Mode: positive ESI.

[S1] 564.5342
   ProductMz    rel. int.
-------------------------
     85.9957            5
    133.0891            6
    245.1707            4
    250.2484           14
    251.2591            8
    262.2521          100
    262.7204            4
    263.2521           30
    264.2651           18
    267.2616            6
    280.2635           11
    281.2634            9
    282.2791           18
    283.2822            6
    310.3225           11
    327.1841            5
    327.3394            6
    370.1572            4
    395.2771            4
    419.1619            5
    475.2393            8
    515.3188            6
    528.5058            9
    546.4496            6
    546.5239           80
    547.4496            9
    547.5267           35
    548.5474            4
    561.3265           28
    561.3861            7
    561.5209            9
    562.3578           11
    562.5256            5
Ion C36H70NO3+, likely [M+H]+ of C36H69NO3; structure open. This scan alone may not settle the call. Estimated probability 0.89. Retention 12.5 min.
Peak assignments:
- m/z 262.2521 C18H32N+
- m/z 280.2635 C18H34NO+
- m/z 282.2791 C18H36NO+
- m/z 546.5239 C36H68NO2+

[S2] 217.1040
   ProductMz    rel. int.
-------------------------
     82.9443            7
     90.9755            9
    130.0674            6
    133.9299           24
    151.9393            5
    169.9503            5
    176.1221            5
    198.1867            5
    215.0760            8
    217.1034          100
Reads as inorganic or metal-containing ion. This scan alone may not settle the call. Estimated probability 0.78. Retention 12.6 min.

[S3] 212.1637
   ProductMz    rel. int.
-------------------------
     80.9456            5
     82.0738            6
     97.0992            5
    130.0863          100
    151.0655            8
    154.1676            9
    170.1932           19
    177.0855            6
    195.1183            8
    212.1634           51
Ion C12H22NO2+, likely [M+H]+ of C12H21NO2; structure open. This scan alone may not settle the call. Estimated probability 0.86. Retention 12.6 min.
Peak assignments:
- m/z 130.0863 C6H12NO2+
- m/z 212.1634 precursor

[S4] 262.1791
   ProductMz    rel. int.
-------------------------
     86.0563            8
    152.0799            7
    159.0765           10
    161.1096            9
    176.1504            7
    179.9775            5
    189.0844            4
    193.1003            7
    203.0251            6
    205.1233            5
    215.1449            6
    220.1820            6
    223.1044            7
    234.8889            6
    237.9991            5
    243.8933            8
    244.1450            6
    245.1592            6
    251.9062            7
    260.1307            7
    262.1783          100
Best ion formula, uncertain: C16H24NO2+. This scan alone may not settle the call. Retention 12.7 min.

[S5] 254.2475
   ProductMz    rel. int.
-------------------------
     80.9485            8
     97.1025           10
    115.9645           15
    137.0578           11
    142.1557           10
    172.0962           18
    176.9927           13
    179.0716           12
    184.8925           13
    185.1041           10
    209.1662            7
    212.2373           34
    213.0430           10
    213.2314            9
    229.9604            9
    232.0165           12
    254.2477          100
Best ion formula, uncertain: C16H32NO+. Retention 12.8 min.

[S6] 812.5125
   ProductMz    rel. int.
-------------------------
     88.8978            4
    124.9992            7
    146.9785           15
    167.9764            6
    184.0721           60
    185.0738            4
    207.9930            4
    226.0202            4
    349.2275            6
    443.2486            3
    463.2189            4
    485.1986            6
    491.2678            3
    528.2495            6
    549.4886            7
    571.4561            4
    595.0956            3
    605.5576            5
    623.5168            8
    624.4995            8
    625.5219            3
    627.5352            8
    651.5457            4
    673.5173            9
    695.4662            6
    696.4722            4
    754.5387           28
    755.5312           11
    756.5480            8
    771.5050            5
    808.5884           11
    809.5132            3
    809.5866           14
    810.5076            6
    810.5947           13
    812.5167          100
Best ion formula, uncertain: C45H76NNaO8P+. Another ion of the same compound would help confirm this. Retention 12.9 min.

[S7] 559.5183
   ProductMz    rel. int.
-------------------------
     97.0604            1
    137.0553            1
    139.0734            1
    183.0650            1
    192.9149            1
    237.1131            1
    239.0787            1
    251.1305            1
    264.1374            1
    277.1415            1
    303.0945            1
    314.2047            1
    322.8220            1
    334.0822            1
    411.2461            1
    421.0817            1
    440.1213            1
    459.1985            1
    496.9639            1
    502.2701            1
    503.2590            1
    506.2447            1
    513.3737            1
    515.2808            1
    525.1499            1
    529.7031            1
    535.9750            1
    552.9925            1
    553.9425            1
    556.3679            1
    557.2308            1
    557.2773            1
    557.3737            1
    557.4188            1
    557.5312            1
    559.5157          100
The ion is C34H68N2NaO2+. Another ion of the same compound would help confirm this. Retention 12.9 min.

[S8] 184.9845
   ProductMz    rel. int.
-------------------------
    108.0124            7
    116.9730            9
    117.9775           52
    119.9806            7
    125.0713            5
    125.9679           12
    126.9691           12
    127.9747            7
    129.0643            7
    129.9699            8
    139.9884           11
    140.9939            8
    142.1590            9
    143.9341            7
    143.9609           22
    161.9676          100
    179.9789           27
Reads as inorganic or metal-containing ion. Estimated probability 0.80. Retention 12.9 min.

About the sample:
Source: Mus musculus
Acquired on: maXis
Health: autism spectrum disorder model
Title: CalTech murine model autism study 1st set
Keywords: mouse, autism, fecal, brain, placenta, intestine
